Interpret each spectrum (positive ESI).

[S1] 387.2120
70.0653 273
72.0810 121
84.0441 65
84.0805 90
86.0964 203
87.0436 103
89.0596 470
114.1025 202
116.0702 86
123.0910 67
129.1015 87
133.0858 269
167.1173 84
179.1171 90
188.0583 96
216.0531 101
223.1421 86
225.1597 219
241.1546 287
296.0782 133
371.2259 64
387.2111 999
Tentative formulas, best first: C18H31N2O7+ (85% of fragment height). Precursor loses C6H10O4 to 241.1546, C6H10O5 to 225.1597. Fragments with one fitting formula: 123.0910 C7H11N2+, 116.0702 C5H10NO2+, 89.0596 C4H9O2+, 87.0436 C4H7O2+, 86.0964 C5H12N+, 84.0805 C5H10N+, 84.0441 C4H6NO+, 72.0810 C4H10N+, 70.0653 C4H8N+. It comes off at 54 s.

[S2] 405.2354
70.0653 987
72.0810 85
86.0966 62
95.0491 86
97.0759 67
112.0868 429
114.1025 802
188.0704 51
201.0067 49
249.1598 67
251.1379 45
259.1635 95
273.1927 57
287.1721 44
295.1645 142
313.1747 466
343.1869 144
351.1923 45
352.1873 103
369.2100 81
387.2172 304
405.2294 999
Fragments with one fitting formula: 97.0759 C5H9N2+, 86.0966 C5H12N+, 72.0810 C4H10N+, 70.0653 C4H8N+. It comes off at 56 s.

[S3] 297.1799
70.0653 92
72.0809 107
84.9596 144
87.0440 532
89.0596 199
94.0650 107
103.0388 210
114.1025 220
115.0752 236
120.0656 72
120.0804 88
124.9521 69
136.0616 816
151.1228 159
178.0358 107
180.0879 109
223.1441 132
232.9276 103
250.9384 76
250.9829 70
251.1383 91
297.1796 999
Tentative composition C15H25N2O4+. This spectrum alone may not be enough to confirm it. Confidence 0.74. It comes off at 58 s.
Peaks: 70.0653 C4H8N+; 72.0809 C4H10N+; 87.0440 C4H7O2+; 94.0650 C6H8N+; 103.0388 C4H7O3+; 115.0752 C6H11O2+; 120.0656 C4H10NO3+; 120.0804 C8H10N+; 151.1228 C9H15N2+; 223.1441 C12H19N2O2+; 251.1383 C13H19N2O3+; 297.1796 C15H25N2O4+ precursor

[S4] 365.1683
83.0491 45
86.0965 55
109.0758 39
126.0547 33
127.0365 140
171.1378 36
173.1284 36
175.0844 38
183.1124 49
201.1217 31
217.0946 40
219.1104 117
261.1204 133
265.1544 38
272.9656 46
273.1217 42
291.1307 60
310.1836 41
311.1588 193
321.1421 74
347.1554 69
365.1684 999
Tentative formulas, best first: C16H26N2NaO6+ (92% of fragment height). Precursor loses C6H10O4 to 219.1104. Fragments with one fitting formula: 109.0758 C6H9N2+, 86.0965 C5H12N+. It comes off at 59 s.

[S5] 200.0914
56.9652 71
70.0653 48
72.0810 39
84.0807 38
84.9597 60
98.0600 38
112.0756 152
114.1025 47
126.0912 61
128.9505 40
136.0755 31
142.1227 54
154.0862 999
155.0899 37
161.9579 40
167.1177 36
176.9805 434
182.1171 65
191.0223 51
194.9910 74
The ion is C9H14NO4+. A better scan would help confirm this. Confidence 0.96. It comes off at 59 s.
Ranked candidates for C9H13NO4 [M+H]+: Anticapsin, NC(CC1CCC(=O)C2OC12)C(=O)O: 13%; other: 87%
Peaks: 70.0653 C4H8N+; 112.0756 C6H10NO+; 126.0912 C7H12NO+; 154.0862 C8H12NO2+

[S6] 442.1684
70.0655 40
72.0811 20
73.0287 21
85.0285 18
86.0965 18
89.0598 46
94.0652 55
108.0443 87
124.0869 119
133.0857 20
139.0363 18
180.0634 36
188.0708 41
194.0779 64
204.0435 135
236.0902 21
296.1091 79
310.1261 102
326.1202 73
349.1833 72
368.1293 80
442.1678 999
Precursor loses C5H8O4 to 310.1261. Fragments with one fitting formula: 94.0652 C6H8N+, 89.0598 C4H9O2+, 86.0965 C5H12N+, 85.0285 C4H5O2+, 73.0287 C3H5O2+, 72.0811 C4H10N+, 70.0655 C4H8N+. It comes off at 60 s.

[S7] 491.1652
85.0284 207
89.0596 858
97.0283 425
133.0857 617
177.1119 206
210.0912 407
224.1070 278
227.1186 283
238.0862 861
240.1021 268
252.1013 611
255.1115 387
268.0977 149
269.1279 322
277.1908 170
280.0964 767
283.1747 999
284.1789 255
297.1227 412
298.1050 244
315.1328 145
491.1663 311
Precursor loses C6H8O6 to 315.1328. Fragments with one fitting formula: 89.0596 C4H9O2+, 85.0284 C4H5O2+. It comes off at 61 s.

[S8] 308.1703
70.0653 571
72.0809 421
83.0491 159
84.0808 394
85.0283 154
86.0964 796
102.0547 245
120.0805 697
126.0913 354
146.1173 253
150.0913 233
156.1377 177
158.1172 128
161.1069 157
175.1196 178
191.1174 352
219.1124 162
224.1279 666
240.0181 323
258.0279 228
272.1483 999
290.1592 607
Tentative formulas, best first: C13H26NO7+ (80% of fragment height). Top candidate: [M+H]+ of C13H25NO7. Under C13H26NO7+: fragments: 290.1592 C13H24NO6+, 272.1483 C13H22NO5+, 224.1279 C12H18NO3+, 158.1172 C8H16NO2+, 156.1377 C9H18NO+, 150.0913 C9H12NO+, 146.1173 C7H16NO2+, 126.0913 C7H12NO+, 120.0805 C8H10N+, 102.0547 C4H8NO2+, 86.0964 C5H12N+, 85.0283 C4H5O2+, 84.0808 C5H10N+, 83.0491 C5H7O+, 72.0809 C4H10N+, 70.0653 C4H8N+. Precursor loses H2O to 290.1592, C6H10O5 to 146.1173. It comes off at 67 s.

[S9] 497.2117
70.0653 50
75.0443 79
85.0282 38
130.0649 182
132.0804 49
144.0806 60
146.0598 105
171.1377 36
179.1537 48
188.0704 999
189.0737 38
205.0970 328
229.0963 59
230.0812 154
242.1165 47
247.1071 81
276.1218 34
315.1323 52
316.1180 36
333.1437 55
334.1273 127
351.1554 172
Tentative formulas, best first: C23H33N2O10+ (97% of fragment height). Top candidate: [M+H]+ of C23H32N2O10. Under C23H33N2O10+: assigned ions: 351.1554 C17H23N2O6+, 334.1273 C17H20NO6+, 333.1437 C17H21N2O5+, 315.1323 C17H19N2O4+, 247.1071 C13H15N2O3+, 242.1165 C15H16NO2+, 230.0812 C13H12NO3+, 229.0963 C13H13N2O2+, 205.0970 C11H13N2O2+, 188.0704 C11H10NO2+, 179.1537 C11H19N2+, 146.0598 C9H8NO+, 144.0806 C10H10N+, 132.0804 C9H10N+, 130.0649 C9H8N+, 75.0443 C3H7O2+, 70.0653 C4H8N+. Precursor loses C6H10O4 to 351.1554. It comes off at 78 s.

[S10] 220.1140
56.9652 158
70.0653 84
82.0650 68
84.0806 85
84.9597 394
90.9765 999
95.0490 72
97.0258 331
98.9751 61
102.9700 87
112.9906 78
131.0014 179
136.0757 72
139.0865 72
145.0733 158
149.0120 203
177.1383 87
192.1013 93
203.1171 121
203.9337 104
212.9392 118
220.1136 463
Fragments with one fitting formula: 84.0806 C5H10N+, 82.0650 C5H8N+, 70.0653 C4H8N+. It comes off at 80 s.

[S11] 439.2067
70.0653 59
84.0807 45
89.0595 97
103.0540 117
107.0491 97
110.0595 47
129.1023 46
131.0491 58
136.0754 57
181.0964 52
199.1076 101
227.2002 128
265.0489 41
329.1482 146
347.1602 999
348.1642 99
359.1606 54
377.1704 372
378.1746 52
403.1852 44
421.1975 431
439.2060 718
Tentative composition C21H31N2O8+. Another ion of the same compound would help confirm this. Confidence 0.64. It comes off at 82 s.
Peaks: 70.0653 C4H8N+; 84.0807 C5H10N+; 89.0595 C4H9O2+; 103.0540 C8H7+; 107.0491 C7H7O+; 110.0595 C6H8NO+; 129.1023 C6H13N2O+; 131.0491 C9H7O+; 136.0754 C8H10NO+; 181.0964 C9H13N2O2+; 199.1076 C9H15N2O3+; 227.2002 C14H27O2+; 329.1482 C18H21N2O4+; 347.1602 C18H23N2O5+; 359.1606 C19H23N2O5+; 377.1704 C19H25N2O6+; 403.1852 C21H27N2O6+; 421.1975 C21H29N2O7+; 439.2060 C21H31N2O8+ precursor

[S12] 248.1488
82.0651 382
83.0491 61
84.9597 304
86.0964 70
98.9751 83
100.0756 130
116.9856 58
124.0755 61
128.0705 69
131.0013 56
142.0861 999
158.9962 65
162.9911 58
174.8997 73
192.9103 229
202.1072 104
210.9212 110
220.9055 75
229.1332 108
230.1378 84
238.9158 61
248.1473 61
C11H22NO5+; most likely C11H21NO5 as [M+H]+. No structure assigned. Likely class: Carboxylic acids and derivatives. Confidence 0.89. It comes off at 89 s.
Peaks: 82.0651 C5H8N+; 83.0491 C5H7O+; 86.0964 C5H12N+; 100.0756 C5H10NO+; 124.0755 C7H10NO+; 128.0705 C6H10NO2+; 142.0861 C7H12NO2+; 202.1072 C9H16NO4+; 230.1378 C11H20NO4+; 248.1473 C11H22NO5+ precursor

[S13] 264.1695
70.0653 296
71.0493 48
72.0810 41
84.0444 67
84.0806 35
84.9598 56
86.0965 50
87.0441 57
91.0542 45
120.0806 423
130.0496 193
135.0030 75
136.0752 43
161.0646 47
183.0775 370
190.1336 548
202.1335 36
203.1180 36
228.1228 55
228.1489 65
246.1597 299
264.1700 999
Tentative composition C14H22N3O2+. Confidence 0.59. It comes off at 90 s.
Peaks: 70.0653 C4H8N+; 71.0493 C4H7O+; 72.0810 C4H10N+; 84.0444 C4H6NO+; 84.0806 C5H10N+; 86.0965 C5H12N+; 87.0441 C4H7O2+; 91.0542 C7H7+; 120.0806 C8H10N+; 136.0752 C8H10NO+; 190.1336 C11H16N3+; 202.1335 C12H16N3+; 203.1180 C12H15N2O+; 228.1489 C14H18N3+; 246.1597 C14H20N3O+; 264.1700 C14H22N3O2+ precursor

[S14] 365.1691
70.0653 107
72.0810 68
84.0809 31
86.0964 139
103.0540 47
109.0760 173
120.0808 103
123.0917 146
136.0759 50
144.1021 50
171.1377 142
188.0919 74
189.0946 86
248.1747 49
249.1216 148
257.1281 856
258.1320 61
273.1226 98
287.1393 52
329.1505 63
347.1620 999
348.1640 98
Fragments with one fitting formula: 144.1021 C7H14NO2+, 123.0917 C7H11N2+, 120.0808 C8H10N+, 109.0760 C6H9N2+, 86.0964 C5H12N+, 72.0810 C4H10N+, 70.0653 C4H8N+. It comes off at 91 s.

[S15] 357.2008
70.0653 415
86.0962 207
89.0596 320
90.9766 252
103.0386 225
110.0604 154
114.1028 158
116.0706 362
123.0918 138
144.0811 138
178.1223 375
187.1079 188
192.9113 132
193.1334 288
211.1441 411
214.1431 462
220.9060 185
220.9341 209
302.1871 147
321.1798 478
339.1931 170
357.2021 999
C17H29N2O6+; most likely C17H28N2O6 as [M+H]+. No structure assigned. Likely class: Carboxylic acids and derivatives. Confidence 0.79. It comes off at 91 s.
Peaks: 70.0653 C4H8N+; 86.0962 C5H12N+; 89.0596 C4H9O2+; 103.0386 C4H7O3+; 110.0604 C6H8NO+; 116.0706 C5H10NO2+; 123.0918 C7H11N2+; 144.0811 C10H10N+; 178.1223 C11H16NO+; 187.1079 C8H15N2O3+; 193.1334 C11H17N2O+; 211.1441 C11H19N2O2+; 214.1431 C11H20NO3+; 321.1798 C17H25N2O4+; 339.1931 C17H27N2O5+; 357.2021 C17H29N2O6+ precursor

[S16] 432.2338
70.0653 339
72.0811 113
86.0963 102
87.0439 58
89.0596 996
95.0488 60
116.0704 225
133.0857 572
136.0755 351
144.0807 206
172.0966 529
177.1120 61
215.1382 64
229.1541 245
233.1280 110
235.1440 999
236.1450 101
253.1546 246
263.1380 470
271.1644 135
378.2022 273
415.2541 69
Tentative formulas, best first: C19H34N3O8+ (88% of fragment height). Precursor loses 3 H2O to 378.2022, C8H13NO5 to 229.1541. Fragments with one fitting formula: 144.0807 C10H10N+, 116.0704 C5H10NO2+, 89.0596 C4H9O2+, 87.0439 C4H7O2+, 86.0963 C5H12N+, 72.0811 C4H10N+, 70.0653 C4H8N+. It comes off at 91 s.

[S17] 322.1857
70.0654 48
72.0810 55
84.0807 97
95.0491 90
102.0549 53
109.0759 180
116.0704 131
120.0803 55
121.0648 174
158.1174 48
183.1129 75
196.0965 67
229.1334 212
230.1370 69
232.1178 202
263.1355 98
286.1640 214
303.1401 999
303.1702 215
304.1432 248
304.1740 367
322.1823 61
The ion is C14H28NO7+. A better scan would help confirm this. It comes off at 92 s.

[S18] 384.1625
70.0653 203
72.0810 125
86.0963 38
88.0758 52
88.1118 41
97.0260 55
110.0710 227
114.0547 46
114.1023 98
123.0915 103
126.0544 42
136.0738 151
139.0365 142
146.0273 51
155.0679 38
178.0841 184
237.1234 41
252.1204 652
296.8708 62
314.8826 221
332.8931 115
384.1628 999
Precursor loses C5H8O4 to 252.1204. Fragments with one fitting formula: 123.0915 C7H11N2+, 114.0547 C5H8NO2+, 110.0710 C5H8N3+, 88.1118 C5H14N+, 88.0758 C4H10NO+, 86.0963 C5H12N+, 72.0810 C4H10N+, 70.0653 C4H8N+. It comes off at 92 s.

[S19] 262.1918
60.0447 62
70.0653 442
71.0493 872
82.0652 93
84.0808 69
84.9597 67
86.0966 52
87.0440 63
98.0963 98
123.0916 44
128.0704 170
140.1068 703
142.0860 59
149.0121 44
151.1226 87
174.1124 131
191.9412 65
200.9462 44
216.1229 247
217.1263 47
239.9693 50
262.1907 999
Fragments with one fitting formula: 151.1226 C9H15N2+, 123.0916 C7H11N2+, 98.0963 C6H12N+, 86.0966 C5H12N+, 84.0808 C5H10N+, 82.0652 C5H8N+, 71.0493 C4H7O+, 70.0653 C4H8N+, 60.0447 C2H6NO+. It comes off at 94 s.

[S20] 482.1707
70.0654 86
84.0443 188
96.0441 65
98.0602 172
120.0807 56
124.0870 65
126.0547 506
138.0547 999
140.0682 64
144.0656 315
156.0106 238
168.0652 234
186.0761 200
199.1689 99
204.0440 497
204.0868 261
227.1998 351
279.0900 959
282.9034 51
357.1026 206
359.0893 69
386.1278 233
[M+H]+ of C20H27N5O7S; a weak lead is CC(=O)NC1C(Nc2ccc(S(=O)(=O)Nc3nc(C)cc(C)n3)cc2)OC(CO)C(O)C1O or something close to it. Likely class: Benzene and substituted derivatives. Confidence 0.52. It comes off at 94 s.
Ranked candidates for C20H27N5O7S [M+H]+: CC(=O)NC1C(Nc2ccc(S(=O)(=O)Nc3nc(C)cc(C)n3)cc2)OC(CO)C(O)C1O: 40%; other: 60%
Peaks: 70.0654 C4H8N+; 84.0443 C4H6NO+; 96.0441 C5H6NO+; 98.0602 C5H8NO+; 120.0807 C8H10N+; 124.0870 C6H10N3+; 126.0547 C6H8NO2+; 138.0547 C7H8NO2+; 144.0656 C6H10NO3+; 156.0106 C6H6NO2S+; 168.0652 C8H10NO3+; 199.1689 C12H23O2+; 359.0893 C14H19N2O7S+

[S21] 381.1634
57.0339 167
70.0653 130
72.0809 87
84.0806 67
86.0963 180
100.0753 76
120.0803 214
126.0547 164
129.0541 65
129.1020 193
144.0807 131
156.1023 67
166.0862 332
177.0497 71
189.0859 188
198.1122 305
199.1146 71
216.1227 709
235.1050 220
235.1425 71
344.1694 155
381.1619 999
Precursor loses C6H10O4 to 235.1050. Fragments with one fitting formula: 156.1023 C8H14NO2+, 144.0807 C10H10N+, 120.0803 C8H10N+, 86.0963 C5H12N+, 84.0806 C5H10N+, 72.0809 C4H10N+, 70.0653 C4H8N+, 57.0339 C3H5O+. It comes off at 95 s.

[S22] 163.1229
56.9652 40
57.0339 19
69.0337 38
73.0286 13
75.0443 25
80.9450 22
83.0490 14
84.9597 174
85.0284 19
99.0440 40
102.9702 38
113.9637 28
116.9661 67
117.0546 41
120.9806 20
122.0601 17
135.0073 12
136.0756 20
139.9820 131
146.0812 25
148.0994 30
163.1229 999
Tentative composition C10H15N2+. Another ion of the same compound would help confirm this. It comes off at 102 s.

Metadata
Species: Homo sapiens
Instrument: Q Exactive
Study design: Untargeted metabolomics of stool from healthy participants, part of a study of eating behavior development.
Material: stool
Method: C18 RP-UHPLC, Q Exactive, positive mode
Clinical group: healthy
Extract: ethanol-water (9:1)
Title: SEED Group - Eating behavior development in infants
